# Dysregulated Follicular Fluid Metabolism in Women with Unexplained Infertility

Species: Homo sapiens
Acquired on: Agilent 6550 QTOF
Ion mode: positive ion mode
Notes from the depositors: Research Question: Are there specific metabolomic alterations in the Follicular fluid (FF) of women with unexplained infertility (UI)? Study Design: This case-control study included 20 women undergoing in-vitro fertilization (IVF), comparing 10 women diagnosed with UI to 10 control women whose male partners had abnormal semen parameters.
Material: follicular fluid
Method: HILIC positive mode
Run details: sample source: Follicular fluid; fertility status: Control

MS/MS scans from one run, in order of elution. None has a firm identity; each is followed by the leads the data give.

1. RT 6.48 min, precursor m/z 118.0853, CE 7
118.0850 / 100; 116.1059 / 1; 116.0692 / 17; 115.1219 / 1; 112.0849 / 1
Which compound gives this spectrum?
The ion is C5H12NO2+.

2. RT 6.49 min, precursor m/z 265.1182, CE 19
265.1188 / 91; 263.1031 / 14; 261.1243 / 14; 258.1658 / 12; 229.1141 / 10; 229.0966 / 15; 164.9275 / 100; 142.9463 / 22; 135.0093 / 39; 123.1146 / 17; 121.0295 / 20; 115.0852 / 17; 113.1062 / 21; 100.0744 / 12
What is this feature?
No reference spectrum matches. No confident formula. Precursor loses 2 H2O to 229.0966. Small ions: 115.0852 C5H11N2O+, 113.1062 C6H13N2+.

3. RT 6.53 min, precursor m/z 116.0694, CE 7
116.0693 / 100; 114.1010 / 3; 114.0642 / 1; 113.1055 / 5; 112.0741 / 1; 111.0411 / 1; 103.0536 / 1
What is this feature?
The ion is C5H10NO2+. A better scan would help confirm this.

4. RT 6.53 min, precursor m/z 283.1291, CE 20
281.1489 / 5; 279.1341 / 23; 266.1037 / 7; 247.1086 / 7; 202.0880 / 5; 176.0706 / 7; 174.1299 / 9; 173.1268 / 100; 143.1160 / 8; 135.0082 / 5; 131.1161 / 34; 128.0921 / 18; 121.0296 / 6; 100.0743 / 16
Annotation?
Best ion formula, uncertain: C10H23N2O5S+. A better scan would help confirm this. Confidence 0.86.
Peak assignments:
100.0743: C5H10NO+
131.1161: C6H15N2O+
143.1160: C7H15N2O+
173.1268: C8H17N2O2+
202.0880: C9H16NO2S+
247.1086: C10H19N2O3S+
266.1037: C10H20NO5S+

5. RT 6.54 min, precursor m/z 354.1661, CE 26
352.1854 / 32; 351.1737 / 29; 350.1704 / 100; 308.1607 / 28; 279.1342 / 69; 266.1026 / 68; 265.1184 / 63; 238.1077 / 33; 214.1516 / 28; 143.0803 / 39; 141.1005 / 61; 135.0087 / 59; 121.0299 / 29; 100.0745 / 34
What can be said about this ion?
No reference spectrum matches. No confident formula. Precursor loses CH2O2 to 308.1607, C2H5NO2 to 279.1342. Small ions: 143.0803 C6H11N2O2+.

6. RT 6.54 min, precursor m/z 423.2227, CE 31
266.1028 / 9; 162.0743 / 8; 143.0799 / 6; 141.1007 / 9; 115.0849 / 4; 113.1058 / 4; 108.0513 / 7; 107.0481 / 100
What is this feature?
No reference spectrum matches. Ranked ion formulas (unconfirmed): C25H31N2O4+ (score 0.14, explains 90%). Small ions: 143.0799 C6H11N2O2+.

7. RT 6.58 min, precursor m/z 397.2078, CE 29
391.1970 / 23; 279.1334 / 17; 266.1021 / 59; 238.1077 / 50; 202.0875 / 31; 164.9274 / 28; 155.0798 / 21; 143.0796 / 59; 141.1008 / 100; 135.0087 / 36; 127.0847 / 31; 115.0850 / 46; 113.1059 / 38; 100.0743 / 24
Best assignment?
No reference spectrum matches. No confident formula. Small ions: 143.0796 C6H11N2O2+, 115.0850 C5H11N2O+, 113.1059 C6H13N2+.

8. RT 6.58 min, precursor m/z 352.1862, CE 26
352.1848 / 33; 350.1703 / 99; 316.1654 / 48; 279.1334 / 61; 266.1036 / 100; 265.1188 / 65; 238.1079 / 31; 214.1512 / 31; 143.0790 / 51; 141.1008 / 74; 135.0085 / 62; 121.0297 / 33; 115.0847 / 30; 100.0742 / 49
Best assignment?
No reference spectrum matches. Ranked ion formulas (unconfirmed): C14H30N3O5S+ (score 0.08, explains 83%). Precursor loses 2 H2O to 316.1654. Small ions: 115.0847 C5H11N2O+.

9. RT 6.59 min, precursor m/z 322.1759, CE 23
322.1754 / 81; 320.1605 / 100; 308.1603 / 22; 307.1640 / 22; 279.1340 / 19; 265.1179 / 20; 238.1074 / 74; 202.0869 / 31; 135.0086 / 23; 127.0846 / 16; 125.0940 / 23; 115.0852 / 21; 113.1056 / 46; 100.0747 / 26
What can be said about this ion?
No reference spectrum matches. No confident formula. Small ions: 115.0852 C5H11N2O+, 113.1056 C6H13N2+.

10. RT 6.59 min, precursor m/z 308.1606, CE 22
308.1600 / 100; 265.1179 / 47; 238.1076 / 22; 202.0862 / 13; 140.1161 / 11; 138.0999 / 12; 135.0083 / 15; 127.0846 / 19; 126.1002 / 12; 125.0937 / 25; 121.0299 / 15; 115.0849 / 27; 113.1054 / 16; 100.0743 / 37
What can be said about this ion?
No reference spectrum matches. No confident formula. Small ions: 115.0849 C5H11N2O+, 113.1054 C6H13N2+.

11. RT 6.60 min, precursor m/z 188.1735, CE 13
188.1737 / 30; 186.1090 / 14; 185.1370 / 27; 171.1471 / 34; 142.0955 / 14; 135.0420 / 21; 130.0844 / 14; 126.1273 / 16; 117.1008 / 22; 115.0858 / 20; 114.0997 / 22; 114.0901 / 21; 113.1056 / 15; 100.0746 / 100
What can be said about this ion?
Best ion formula, uncertain: C9H22N3O+. This spectrum alone may not be enough to confirm it. Confidence 0.69.
Peak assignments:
100.0746: C5H10NO+
113.1056: C6H13N2+
114.0901: C6H12NO+
115.0858: C5H11N2O+
117.1008: C5H13N2O+
126.1273: C8H16N+
171.1471: C9H19N2O+
188.1737: C9H22N3O+ precursor
Chance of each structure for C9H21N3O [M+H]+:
N1-Acetylspermidine, CC(=O)NCCCNCCCCN (0.24)
none of these (0.76)

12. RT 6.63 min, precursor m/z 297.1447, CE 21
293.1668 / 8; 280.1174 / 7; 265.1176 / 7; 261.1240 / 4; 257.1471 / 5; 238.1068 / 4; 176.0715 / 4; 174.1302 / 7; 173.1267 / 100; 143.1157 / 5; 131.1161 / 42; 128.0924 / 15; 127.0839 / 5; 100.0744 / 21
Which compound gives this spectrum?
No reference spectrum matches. Ranked ion formulas (unconfirmed): C11H25N2O5S+ (score 0.21, explains 65%).

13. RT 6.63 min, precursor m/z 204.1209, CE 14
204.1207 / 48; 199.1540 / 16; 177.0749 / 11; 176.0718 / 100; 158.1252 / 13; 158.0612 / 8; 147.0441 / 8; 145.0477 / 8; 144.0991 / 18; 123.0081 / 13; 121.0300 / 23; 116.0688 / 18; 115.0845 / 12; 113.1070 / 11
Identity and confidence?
The ion is C9H18NO4+. A better scan would help confirm this. Much of the strong signal is not assigned to this ion.

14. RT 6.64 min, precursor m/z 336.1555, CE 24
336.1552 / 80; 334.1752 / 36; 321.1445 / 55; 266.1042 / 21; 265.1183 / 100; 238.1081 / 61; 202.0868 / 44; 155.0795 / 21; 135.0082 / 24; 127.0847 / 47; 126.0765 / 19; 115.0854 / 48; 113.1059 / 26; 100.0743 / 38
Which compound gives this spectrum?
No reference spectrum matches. Ranked ion formulas (unconfirmed): C13H26N3O5S+ (score 0.17, explains 80%). Small ions: 115.0854 C5H11N2O+, 113.1059 C6H13N2+.

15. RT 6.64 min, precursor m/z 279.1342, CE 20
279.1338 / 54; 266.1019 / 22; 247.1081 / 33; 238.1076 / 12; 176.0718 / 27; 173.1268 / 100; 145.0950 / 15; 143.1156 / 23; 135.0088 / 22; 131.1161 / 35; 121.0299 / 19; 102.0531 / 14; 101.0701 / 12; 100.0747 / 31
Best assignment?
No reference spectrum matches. No confident formula. Precursor loses CH4O to 247.1081. Small ions: 101.0701 C4H9N2O+.
